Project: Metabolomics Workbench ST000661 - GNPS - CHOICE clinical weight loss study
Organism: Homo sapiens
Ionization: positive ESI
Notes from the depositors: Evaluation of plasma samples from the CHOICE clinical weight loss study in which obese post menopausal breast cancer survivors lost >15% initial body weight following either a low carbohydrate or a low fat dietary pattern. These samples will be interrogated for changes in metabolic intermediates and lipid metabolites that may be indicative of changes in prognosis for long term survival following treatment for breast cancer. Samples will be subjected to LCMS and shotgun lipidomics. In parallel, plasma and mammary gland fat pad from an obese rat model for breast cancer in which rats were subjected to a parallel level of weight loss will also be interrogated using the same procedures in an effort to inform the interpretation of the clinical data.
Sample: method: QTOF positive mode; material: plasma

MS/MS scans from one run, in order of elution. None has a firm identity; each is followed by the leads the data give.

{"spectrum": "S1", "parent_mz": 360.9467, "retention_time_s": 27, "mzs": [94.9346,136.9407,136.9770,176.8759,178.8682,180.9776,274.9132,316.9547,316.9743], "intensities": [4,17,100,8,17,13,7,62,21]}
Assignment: Reads as inorganic or metal-containing ion.

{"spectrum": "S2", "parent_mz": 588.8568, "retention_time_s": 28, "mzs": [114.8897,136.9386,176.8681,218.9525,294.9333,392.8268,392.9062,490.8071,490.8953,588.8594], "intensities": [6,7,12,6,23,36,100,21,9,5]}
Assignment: Reads as inorganic or metal-containing ion.

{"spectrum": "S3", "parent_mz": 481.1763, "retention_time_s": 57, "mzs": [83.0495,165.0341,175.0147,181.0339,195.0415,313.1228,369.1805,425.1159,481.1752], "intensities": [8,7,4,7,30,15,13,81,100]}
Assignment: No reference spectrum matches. No confident formula. Mass differences fit C4H8 to 425.1159. Small ions: 83.0495 C5H7O+.

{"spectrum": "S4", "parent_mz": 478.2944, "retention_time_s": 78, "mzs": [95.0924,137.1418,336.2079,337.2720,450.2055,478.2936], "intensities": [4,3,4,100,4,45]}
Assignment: Tentative composition C23H45NO7P+. A better scan would help confirm this.

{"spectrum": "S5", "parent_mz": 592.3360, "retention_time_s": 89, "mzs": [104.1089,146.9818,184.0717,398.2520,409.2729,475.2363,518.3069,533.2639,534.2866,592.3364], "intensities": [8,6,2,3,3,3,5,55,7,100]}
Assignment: Tentatively the lipid LPC 22:5 (C30H52NO7P, [M+Na]+).

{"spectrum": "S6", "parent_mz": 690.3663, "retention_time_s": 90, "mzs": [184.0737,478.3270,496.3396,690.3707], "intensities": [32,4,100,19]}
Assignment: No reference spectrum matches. Ranked ion formulas (unconfirmed): C33H56NO14+ (score 0.28, explains 88%).

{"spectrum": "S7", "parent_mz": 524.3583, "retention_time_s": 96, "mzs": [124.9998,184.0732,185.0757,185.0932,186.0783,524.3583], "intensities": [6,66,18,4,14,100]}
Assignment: Tentative composition C26H53NO7P+. The selected precursor is its M+2 isotope peak.

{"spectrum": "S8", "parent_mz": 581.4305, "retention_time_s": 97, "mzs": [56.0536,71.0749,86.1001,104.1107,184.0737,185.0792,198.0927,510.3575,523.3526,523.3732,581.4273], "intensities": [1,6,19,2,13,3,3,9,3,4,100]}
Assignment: Tentative composition C29H62N2O7P+. A better scan would help confirm this.

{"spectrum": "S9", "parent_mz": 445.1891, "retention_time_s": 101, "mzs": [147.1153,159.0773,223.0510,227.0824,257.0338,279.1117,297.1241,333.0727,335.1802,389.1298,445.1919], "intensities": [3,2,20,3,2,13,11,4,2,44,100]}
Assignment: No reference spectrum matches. Ranked ion formulas (unconfirmed): C22H29N4O4S+ (score 0.55, explains 76%); C26H31NaO3P+ (score 0.08, explains 79%). The first would be C22H28N4O4S as [M+H]+.

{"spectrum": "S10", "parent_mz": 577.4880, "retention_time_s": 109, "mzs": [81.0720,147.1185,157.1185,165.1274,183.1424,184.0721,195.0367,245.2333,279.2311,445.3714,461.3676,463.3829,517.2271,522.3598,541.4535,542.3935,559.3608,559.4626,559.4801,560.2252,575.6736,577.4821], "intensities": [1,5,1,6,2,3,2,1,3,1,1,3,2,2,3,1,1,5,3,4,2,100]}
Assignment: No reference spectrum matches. No confident formula. Mass differences fit H2O to 559.4801.

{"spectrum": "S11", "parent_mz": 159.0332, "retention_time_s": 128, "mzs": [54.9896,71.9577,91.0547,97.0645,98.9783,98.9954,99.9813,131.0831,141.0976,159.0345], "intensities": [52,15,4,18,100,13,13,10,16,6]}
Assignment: Reads as inorganic or metal-containing ion.

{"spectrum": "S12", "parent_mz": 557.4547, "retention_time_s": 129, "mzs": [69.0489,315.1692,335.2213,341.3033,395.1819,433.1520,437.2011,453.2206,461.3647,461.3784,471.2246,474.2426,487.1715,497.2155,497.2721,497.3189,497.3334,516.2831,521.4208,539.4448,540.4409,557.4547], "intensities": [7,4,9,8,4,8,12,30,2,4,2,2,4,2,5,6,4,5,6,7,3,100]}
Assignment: Main product ions: 539.4448 C36H59O3+, 335.2213 C20H31O4+. Tentative composition C36H61O4+.

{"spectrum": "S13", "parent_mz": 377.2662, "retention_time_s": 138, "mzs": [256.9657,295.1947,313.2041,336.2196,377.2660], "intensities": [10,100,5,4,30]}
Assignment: Tentative composition C21H38NaO4+. This ion alone may not settle the call. Much of the strong signal is not assigned to this ion.

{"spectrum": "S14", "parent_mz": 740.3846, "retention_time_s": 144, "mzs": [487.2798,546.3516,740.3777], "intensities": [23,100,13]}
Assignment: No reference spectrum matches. Ranked ion formulas (unconfirmed): C37H58NO14+ (score 0.35, explains 83%).

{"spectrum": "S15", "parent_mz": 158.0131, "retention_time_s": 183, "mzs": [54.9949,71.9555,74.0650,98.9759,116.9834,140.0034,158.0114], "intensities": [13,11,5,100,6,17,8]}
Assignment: Reads as inorganic or metal-containing ion.
